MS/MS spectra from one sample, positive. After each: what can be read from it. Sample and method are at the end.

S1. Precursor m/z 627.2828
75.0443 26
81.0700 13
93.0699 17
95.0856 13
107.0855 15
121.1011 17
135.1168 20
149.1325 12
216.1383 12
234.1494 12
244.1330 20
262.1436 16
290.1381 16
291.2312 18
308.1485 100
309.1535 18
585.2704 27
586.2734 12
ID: Losses from the precursor: C2H2O to 585.2704. By mass alone: 149.1325 C11H17+, 135.1168 C10H15+, 121.1011 C9H13+, 107.0855 C8H11+, 95.0856 C7H11+, 93.0699 C7H9+, 81.0700 C6H9+, 75.0443 C3H7O2+. tR 5.7 min.

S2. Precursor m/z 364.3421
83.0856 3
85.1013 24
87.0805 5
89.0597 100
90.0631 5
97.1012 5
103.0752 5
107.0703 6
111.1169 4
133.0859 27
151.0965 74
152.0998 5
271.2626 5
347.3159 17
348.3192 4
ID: [M+NH4]+ of C20H42O4; a weak lead is 2-[2-(2-tetradecoxyethoxy)ethoxy]ethanol, CCCCCCCCCCCCCCOCCOCCOCCO or something close to it. Likely class: Organooxygen compounds. tR 5.7 min.
Candidates for C20H42O4 [M+NH4]+, with the chance of each: 2-[2-(2-tetradecoxyethoxy)ethoxy]ethanol, CCCCCCCCCCCCCCOCCOCCOCCO 60% | other 40%
Fragment ions: 85.1013 C6H13+ | 87.0805 C5H11O+ | 97.1012 C7H13+ | 103.0752 C5H11O2+ | 107.0703 C4H11O3+ | 151.0965 C6H15O4+ | 271.2626 C17H35O2+ (loss of C3H11NO2) | 347.3159 C20H43O4+ (loss of NH3)

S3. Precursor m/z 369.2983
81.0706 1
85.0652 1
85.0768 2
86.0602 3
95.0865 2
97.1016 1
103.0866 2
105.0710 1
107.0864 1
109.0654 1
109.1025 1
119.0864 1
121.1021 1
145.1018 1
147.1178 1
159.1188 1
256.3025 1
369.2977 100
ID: Tentative composition C20H42NaO4+. This ion alone may not settle the call. tR 5.7 min.

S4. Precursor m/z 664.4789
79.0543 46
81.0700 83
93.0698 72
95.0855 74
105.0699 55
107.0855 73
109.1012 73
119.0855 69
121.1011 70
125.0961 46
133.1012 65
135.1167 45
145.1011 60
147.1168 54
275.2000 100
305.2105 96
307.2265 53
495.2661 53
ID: Candidate ion formulas, none certain: C38H66NO8+ 0.35. By mass alone: 147.1168 C11H15+, 145.1011 C11H13+, 135.1167 C10H15+, 133.1012 C10H13+, 121.1011 C9H13+, 119.0855 C9H11+, 109.1012 C8H13+, 107.0855 C8H11+, 105.0699 C8H9+, 95.0855 C7H11+, 93.0698 C7H9+, 81.0700 C6H9+, 79.0543 C6H7+. tR 5.7 min.

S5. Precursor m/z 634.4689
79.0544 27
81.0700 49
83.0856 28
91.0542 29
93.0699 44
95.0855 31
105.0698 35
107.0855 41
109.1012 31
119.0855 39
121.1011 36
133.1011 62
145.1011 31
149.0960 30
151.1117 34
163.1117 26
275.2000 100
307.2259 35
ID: Tentative composition C37H64NO7+. tR 5.8 min.
Fragment ions: 79.0544 C6H7+ | 81.0700 C6H9+ | 83.0856 C6H11+ | 91.0542 C7H7+ | 93.0699 C7H9+ | 95.0855 C7H11+ | 105.0698 C8H9+ | 107.0855 C8H11+ | 109.1012 C8H13+ | 119.0855 C9H11+ | 121.1011 C9H13+ | 133.1011 C10H13+ | 145.1011 C11H13+ | 149.0960 C10H13O+ | 151.1117 C10H15O+ | 163.1117 C11H15O+ | 275.2000 C18H27O2+ | 307.2259 C19H31O3+

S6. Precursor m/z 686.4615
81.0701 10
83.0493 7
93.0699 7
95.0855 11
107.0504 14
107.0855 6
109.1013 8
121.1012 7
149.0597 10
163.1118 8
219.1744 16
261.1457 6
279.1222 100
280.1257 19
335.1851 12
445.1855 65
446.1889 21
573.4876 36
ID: Tentative composition C40H64NO8+. tR 5.8 min.
Candidates for C40H60O8 [M+NH4]+, with the chance of each: CC(C)(C)c1cc(CCC(=O)OCC2(COC(=O)CCc3cc(C(C)(C)C)c(O)c(C(C)(C)C)c3)COCOC2)cc(C(C)(C)C)c1O (in silico) 15% | other 85%
Fragment ions: 81.0701 C6H9+ | 83.0493 C5H7O+ | 93.0699 C7H9+ | 95.0855 C7H11+ | 107.0504 C7H7O+ | 107.0855 C8H11+ | 109.1013 C8H13+ | 121.1012 C9H13+ | 149.0597 C9H9O2+ | 163.1118 C11H15O+ | 219.1744 C15H23O+ | 279.1222 C15H19O5+ | 335.1851 C19H27O5+ | 445.1855 C24H29O8+

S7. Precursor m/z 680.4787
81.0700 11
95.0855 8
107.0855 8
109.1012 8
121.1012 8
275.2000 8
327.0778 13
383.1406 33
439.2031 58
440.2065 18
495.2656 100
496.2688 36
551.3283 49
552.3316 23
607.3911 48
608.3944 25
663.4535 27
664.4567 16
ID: [M+NH4]+ of C42H63O4P, probably Tris(2,4-di-tert-butylphenyl)phosphate, CC(C)(C)c1ccc(OP(=O)(Oc2ccc(C(C)(C)C)cc2C(C)(C)C)Oc2ccc(C(C)(C)C)cc2C(C)(C)C)c(C(C)(C)C)c1. Likely class: Organic phosphoric acids and derivatives. tR 5.8 min.
Candidates for C42H63O4P [M+NH4]+, with the chance of each: Tris(2,4-di-tert-butylphenyl)phosphate, CC(C)(C)c1ccc(OP(=O)(Oc2ccc(C(C)(C)C)cc2C(C)(C)C)Oc2ccc(C(C)(C)C)cc2C(C)(C)C)c(C(C)(C)C)c1 82% | other 18%
Fragment ions: 81.0700 C6H9+ | 95.0855 C7H11+ | 107.0855 C8H11+ | 109.1012 C8H13+ | 121.1012 C9H13+ | 327.0778 C18H16O4P+ | 383.1406 C22H24O4P+ | 439.2031 C26H32O4P+ | 495.2656 C30H40O4P+ | 551.3283 C34H48O4P+ | 607.3911 C38H56O4P+ (loss of C4H11N) | 608.3944 C38H57O4P+• | 663.4535 C42H64O4P+ (loss of NH3) | 664.4567 C42H65O4P+•

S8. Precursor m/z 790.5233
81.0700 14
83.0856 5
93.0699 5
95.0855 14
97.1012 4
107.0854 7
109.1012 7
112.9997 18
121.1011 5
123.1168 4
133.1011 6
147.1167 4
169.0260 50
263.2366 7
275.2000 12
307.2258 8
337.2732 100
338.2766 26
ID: By mass alone: 133.1011 C10H13+, 121.1011 C9H13+, 109.1012 C8H13+, 107.0854 C8H11+, 95.0855 C7H11+, 93.0699 C7H9+, 83.0856 C6H11+, 81.0700 C6H9+. tR 5.8 min.

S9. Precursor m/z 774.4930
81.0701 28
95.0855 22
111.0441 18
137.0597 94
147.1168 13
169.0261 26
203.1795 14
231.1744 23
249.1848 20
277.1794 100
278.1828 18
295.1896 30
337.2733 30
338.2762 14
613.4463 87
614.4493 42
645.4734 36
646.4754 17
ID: By mass alone: 147.1168 C11H15+, 95.0855 C7H11+, 81.0701 C6H9+. tR 5.8 min.

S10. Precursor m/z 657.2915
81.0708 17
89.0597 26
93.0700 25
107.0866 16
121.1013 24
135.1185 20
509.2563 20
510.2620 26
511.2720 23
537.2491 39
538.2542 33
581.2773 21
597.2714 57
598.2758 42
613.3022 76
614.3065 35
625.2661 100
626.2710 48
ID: Tentative composition C36H41N4O8+. Likely class: Tetrapyrroles and derivatives. tR 5.8 min.
Fragment ions: 81.0708 C6H9+ | 93.0700 C7H9+ | 107.0866 C8H11+ | 121.1013 C9H13+ | 538.2542 C29H36N3O7+ | 581.2773 C34H37N4O5+ (loss of C2H4O3) | 597.2714 C34H37N4O6+ (loss of C2H4O2) | 613.3022 C35H41N4O6+ (loss of CO2) | 625.2661 C35H37N4O7+ (loss of CH4O)

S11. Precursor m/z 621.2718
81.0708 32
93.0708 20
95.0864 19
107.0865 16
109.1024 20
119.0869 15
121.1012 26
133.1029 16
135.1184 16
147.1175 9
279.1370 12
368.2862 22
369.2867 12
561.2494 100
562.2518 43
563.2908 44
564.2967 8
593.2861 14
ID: Tentative composition C36H37N4O6+. This ion alone may not settle the call. tR 5.8 min.
Fragment ions: 81.0708 C6H9+ | 93.0708 C7H9+ | 95.0864 C7H11+ | 107.0865 C8H11+ | 109.1024 C8H13+ | 121.1012 C9H13+ | 147.1175 C11H15+ | 279.1370 C19H19O2+ | 561.2494 C34H33N4O4+ (loss of C2H4O2)

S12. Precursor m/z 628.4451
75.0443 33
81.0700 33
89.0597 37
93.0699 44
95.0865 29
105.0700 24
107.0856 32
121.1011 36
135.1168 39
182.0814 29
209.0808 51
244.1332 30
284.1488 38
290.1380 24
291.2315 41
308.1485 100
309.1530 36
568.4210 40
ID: Tentative composition C34H62NO9+. A better scan would help confirm this. tR 5.8 min.
Fragment ions: 75.0443 C3H7O2+ | 81.0700 C6H9+ | 93.0699 C7H9+ | 95.0865 C7H11+ | 105.0700 C8H9+ | 107.0856 C8H11+ | 121.1011 C9H13+ | 135.1168 C10H15+ | 182.0814 C9H12NO3+ | 209.0808 C11H13O4+ | 244.1332 C15H18NO2+ | 284.1488 C14H22NO5+ | 290.1380 C16H20NO4+ | 291.2315 C19H31O2+ | 308.1485 C16H22NO5+ | 568.4210 C32H58NO7+ (loss of C2H4O2)

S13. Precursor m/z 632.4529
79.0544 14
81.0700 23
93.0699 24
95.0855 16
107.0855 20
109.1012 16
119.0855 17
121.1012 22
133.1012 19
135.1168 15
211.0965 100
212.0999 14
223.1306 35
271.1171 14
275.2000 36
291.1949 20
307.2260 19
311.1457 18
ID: By mass alone: 135.1168 C10H15+, 133.1012 C10H13+, 121.1012 C9H13+, 119.0855 C9H11+, 109.1012 C8H13+, 107.0855 C8H11+, 95.0855 C7H11+, 93.0699 C7H9+, 81.0700 C6H9+, 79.0544 C6H7+. tR 5.8 min.

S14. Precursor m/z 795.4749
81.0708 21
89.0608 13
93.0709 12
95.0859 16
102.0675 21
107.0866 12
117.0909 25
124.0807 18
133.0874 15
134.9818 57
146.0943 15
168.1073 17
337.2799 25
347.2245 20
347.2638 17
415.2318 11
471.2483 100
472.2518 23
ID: By mass alone: 107.0866 C8H11+, 95.0859 C7H11+, 93.0709 C7H9+, 89.0608 C4H9O2+, 81.0708 C6H9+. tR 5.8 min.

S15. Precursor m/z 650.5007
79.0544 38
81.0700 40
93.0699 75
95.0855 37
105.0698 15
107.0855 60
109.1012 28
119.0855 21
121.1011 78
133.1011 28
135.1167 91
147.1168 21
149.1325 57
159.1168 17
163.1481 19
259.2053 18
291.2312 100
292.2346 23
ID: Candidate ion formulas, none certain: C38H68NO7+ 0.40. By mass alone: 163.1481 C12H19+, 159.1168 C12H15+, 149.1325 C11H17+, 147.1168 C11H15+, 135.1167 C10H15+, 133.1011 C10H13+, 121.1011 C9H13+, 119.0855 C9H11+, 109.1012 C8H13+, 107.0855 C8H11+, 105.0698 C8H9+, 95.0855 C7H11+, 93.0699 C7H9+, 81.0700 C6H9+, 79.0544 C6H7+. tR 5.8 min.

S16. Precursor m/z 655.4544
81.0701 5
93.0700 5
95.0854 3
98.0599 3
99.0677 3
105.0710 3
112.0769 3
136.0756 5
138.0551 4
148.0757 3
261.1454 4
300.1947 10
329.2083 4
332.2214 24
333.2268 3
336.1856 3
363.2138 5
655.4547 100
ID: By mass alone: 112.0769 C6H10NO+, 105.0710 C8H9+, 95.0854 C7H11+, 93.0700 C7H9+, 81.0701 C6H9+. tR 5.8 min.

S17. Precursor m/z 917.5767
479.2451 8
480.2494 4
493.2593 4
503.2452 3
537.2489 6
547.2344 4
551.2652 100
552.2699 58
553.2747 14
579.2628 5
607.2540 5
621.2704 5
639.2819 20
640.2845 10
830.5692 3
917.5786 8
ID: Tentative composition C56H77N4O7+. tR 5.8 min.
Candidates for C56H76N4O7 [M+H]+, with the chance of each: C=Cc1c(C)c2cc3nc(c4c5nc(cc6[nH]c(cc1[nH]2)c(C)c6CC)C(C)=C5C(=O)OC4(OC)C(=O)OC)C(CCC(=O)OCC=C(C)CCCC(C)CCCC(C)CCCC(C)C)C3C 17% | C=Cc1c2[nH]c(c1C)C=C1N=C(C(=C(O)C(=O)OC)C3=NC(=CC4=NC(=C2)C(C)=C4CC)C(C)=C3C(=O)OC)C(CCC(=O)OCC=C(C)CCCC(C)CCCC(C)CCCC(C)C)C1C 6% | other 77%
Fragment ions: 537.2489 C32H33N4O4+ | 551.2652 C33H35N4O4+ | 552.2699 C30H38N3O7+ | 579.2628 C34H35N4O5+ | 607.2540 C35H35N4O6+ | 621.2704 C36H37N4O6+ | 639.2819 C36H39N4O7+ | 917.5786 precursor

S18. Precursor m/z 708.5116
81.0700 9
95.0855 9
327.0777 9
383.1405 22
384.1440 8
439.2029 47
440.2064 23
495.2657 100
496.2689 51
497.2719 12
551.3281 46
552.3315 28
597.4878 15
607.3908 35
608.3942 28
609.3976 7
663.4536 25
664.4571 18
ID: Losses from the precursor: C2H7N to 663.4536. By mass alone: 95.0855 C7H11+, 81.0700 C6H9+. tR 5.8 min.

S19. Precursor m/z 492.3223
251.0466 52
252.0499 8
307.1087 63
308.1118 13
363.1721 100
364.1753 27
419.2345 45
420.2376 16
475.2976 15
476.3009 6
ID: Tentatively bis(2,4-ditert-butylphenyl) hydrogen phosphate, CC(C)(C)c1ccc(OP(=O)(O)Oc2ccc(C(C)(C)C)cc2C(C)(C)C)c(C(C)(C)C)c1 (C28H43O4P, [M+NH4]+). Likely class: Organic phosphoric acids and derivatives. tR 5.8 min.
Candidates for C28H43O4P [M+NH4]+, with the chance of each: bis(2,4-ditert-butylphenyl) hydrogen phosphate, CC(C)(C)c1ccc(OP(=O)(O)Oc2ccc(C(C)(C)C)cc2C(C)(C)C)c(C(C)(C)C)c1 64% | bis(2,6-ditert-butylphenyl) hydrogen phosphate, CC(C)(C)c1cccc(C(C)(C)C)c1OP(=O)(O)Oc1c(C(C)(C)C)cccc1C(C)(C)C 4% | bis(3,5-ditert-butylphenyl) hydrogen phosphate, CC(C)(C)c1cc(OP(=O)(O)Oc2cc(C(C)(C)C)cc(C(C)(C)C)c2)cc(C(C)(C)C)c1 3% | other 29%
Fragment ions: 251.0466 C12H12O4P+ | 307.1087 C16H20O4P+ | 363.1721 C20H28O4P+ | 419.2345 C24H36O4P+ (loss of C4H11N) | 475.2976 C28H44O4P+ (loss of NH3)

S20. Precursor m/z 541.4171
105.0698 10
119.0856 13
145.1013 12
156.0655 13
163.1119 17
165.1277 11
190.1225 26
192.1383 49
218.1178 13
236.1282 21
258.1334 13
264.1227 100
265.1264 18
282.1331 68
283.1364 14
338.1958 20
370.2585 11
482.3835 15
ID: By mass alone: 145.1013 C11H13+, 119.0856 C9H11+, 105.0698 C8H9+. tR 5.8 min.

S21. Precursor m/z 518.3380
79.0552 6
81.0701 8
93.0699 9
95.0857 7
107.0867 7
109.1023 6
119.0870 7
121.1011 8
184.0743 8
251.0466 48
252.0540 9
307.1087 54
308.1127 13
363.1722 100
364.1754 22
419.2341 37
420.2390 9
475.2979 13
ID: Tentative composition C30H49NO4P+. tR 5.8 min.
Fragment ions: 79.0552 C6H7+ | 81.0701 C6H9+ | 93.0699 C7H9+ | 95.0857 C7H11+ | 107.0867 C8H11+ | 109.1023 C8H13+ | 121.1011 C9H13+ | 184.0743 C5H15NO4P+ | 251.0466 C12H12O4P+ | 307.1087 C16H20O4P+ | 363.1722 C20H28O4P+ | 419.2341 C24H36O4P+ (loss of C6H13N) | 475.2979 C28H44O4P+ (loss of C2H5N)

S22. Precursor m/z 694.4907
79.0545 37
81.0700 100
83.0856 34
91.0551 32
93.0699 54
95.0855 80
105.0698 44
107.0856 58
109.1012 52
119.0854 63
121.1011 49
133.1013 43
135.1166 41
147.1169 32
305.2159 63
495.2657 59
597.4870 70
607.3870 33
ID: By mass alone: 147.1169 C11H15+, 135.1166 C10H15+, 133.1013 C10H13+, 121.1011 C9H13+, 119.0854 C9H11+, 109.1012 C8H13+, 107.0856 C8H11+, 105.0698 C8H9+, 95.0855 C7H11+, 93.0699 C7H9+, 91.0551 C7H7+, 83.0856 C6H11+, 81.0700 C6H9+, 79.0545 C6H7+. Possible markers: 91.0551 (benzyl or tropylium). tR 5.8 min.

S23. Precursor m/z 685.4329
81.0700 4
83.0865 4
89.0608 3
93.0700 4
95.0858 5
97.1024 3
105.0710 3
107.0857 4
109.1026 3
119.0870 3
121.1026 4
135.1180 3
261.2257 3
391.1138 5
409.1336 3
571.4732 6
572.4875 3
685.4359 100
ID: Composition C42H63NaO4P+; not identified further. This ion alone may not settle the call. tR 5.9 min.

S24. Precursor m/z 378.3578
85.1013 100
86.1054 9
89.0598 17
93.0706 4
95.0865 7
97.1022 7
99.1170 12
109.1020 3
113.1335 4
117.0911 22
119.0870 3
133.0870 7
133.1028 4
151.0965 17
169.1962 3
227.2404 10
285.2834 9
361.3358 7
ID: [M+NH4]+ of C21H44O4; a weak lead is 1-[1-(1-dodecoxypropan-2-yloxy)propan-2-yloxy]propan-2-ol, CCCCCCCCCCCCOCC(C)OCC(C)OCC(C)O or something close to it. Likely class: Organooxygen compounds. tR 5.9 min.
Candidates for C21H44O4 [M+NH4]+, with the chance of each: 1-[1-(1-dodecoxypropan-2-yloxy)propan-2-yloxy]propan-2-ol, CCCCCCCCCCCCOCC(C)OCC(C)OCC(C)O 54% | 2-[2-(2-pentadecoxyethoxy)ethoxy]ethanol, CCCCCCCCCCCCCCCOCCOCCOCCO 5% | 2-[2-(2-dodecoxypropoxy)propoxy]propan-1-ol, CCCCCCCCCCCCOC(C)COC(C)COC(C)CO 3% | other 38%
Fragment ions: 85.1013 C6H13+ | 95.0865 C7H11+ | 97.1022 C7H13+ | 99.1170 C7H15+ | 117.0911 C6H13O2+ | 151.0965 C6H15O4+

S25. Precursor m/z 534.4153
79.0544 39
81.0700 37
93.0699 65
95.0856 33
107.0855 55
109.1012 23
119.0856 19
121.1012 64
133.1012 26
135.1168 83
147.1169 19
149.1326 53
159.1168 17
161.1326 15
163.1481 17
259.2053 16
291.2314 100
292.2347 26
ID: Tentative composition C32H56NO5+. tR 5.9 min.
Fragment ions: 79.0544 C6H7+ | 81.0700 C6H9+ | 93.0699 C7H9+ | 95.0856 C7H11+ | 107.0855 C8H11+ | 109.1012 C8H13+ | 119.0856 C9H11+ | 121.1012 C9H13+ | 133.1012 C10H13+ | 135.1168 C10H15+ | 147.1169 C11H15+ | 149.1326 C11H17+ | 159.1168 C12H15+ | 161.1326 C12H17+ | 163.1481 C12H19+ | 259.2053 C18H27O+ | 291.2314 C19H31O2+

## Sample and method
Organism or sample type: Zea mays with Bacillus subtilis
Acquired on: Q-Exactive
Preparation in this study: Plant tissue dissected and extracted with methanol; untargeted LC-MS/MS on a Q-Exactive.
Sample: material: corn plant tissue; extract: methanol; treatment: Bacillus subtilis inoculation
Dataset: Corn-Bacillus Interaction V
